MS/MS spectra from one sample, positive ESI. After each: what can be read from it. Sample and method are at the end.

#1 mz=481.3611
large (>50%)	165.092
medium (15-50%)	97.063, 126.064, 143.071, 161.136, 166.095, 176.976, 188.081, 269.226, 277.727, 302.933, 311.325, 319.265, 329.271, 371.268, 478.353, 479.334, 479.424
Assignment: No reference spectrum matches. No formula scored well. Low-mass fragments fit 143.071 C7H11O3+. Retention 656 s.

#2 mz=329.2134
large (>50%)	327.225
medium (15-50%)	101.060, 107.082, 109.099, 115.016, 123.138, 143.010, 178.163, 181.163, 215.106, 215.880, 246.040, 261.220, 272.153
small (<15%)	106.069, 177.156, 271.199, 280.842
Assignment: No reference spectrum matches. No formula scored well. Low-mass fragments fit 101.060 C5H9O2+. Retention 691 s.

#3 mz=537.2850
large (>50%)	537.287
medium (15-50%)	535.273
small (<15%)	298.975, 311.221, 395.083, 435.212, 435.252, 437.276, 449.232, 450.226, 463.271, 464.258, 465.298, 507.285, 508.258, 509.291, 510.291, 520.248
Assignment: Tentative composition C33H37N4O3+. Retention 753 s.

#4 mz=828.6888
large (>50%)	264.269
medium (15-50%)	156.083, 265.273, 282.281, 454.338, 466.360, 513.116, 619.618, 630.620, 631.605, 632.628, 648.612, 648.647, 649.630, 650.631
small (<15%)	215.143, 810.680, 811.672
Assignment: A weak lead: HexCer 42:1;O3, C48H93NO9, [M+H]+. Estimated probability 0.61. Retention 776 s.
Annotated peaks: 215.143 = C15H19O+; 264.269 = C18H34N+; 454.338 = C22H48NO8+; 619.618 = C45H79+; 630.620 = C42H80NO2+; 632.628 = C42H82NO2+; 648.612 = C45H78NO+; 648.647 = C46H82N+; 649.630 = C46H81O+; 650.631 = C46H82O+•; 810.680 = C48H92NO8+

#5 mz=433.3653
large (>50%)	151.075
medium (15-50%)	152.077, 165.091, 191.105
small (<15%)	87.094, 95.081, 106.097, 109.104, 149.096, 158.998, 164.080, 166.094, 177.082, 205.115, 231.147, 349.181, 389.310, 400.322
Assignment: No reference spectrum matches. Ranked ion formulas (unconfirmed): C28H49O3+ (score 0.16, explains 37%). Retention 777 s.

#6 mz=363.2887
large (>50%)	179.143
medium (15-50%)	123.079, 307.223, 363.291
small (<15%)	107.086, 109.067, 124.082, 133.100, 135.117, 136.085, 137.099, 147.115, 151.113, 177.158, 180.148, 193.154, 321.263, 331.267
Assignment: Tentative composition C23H39O3+. This scan alone may not settle the call. Estimated probability 0.86. Retention 796 s.
Annotated peaks: 107.086 = C8H11+; 123.079 = C8H11O+; 133.100 = C10H13+; 135.117 = C10H15+; 179.143 = C12H19O+; 363.291 = precursor

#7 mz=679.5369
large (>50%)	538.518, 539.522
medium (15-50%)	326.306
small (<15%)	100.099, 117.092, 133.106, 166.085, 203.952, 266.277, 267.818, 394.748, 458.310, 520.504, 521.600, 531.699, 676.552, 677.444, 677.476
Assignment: A weak lead: PE-Cer 34:0;O3, C36H75N2O7P, [M+H]+. Estimated probability 0.58. Retention 806 s.
Annotated peaks: 326.306 = C20H40NO2+; 538.518 = C34H68NO3+

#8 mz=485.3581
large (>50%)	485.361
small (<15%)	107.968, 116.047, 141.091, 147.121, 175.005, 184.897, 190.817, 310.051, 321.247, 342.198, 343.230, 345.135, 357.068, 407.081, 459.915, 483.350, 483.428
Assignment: Tentative composition C29H50NaO4+. This ion alone may not settle the call. Retention 819 s.

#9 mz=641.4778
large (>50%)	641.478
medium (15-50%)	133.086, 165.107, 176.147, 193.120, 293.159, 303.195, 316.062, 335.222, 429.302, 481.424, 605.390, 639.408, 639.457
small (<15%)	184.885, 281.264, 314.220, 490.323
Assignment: Tentative composition C40H65O6+. Some main peaks are unassigned, so the spectrum may be mixed. Retention 823 s.

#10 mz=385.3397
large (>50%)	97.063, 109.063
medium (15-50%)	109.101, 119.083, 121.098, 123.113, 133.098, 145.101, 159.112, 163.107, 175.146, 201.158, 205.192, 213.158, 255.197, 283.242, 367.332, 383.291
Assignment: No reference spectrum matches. No formula scored well. Low-mass fragments fit 163.107 C6H15N2O3+, 145.101 C11H13+, 109.101 C8H13+. Retention 883 s.

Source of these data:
Sample origin: Homo sapiens
Acquired on: maXis
Study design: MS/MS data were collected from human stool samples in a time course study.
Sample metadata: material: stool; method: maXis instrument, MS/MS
Project: Human Stool Study from Human Stool
Repository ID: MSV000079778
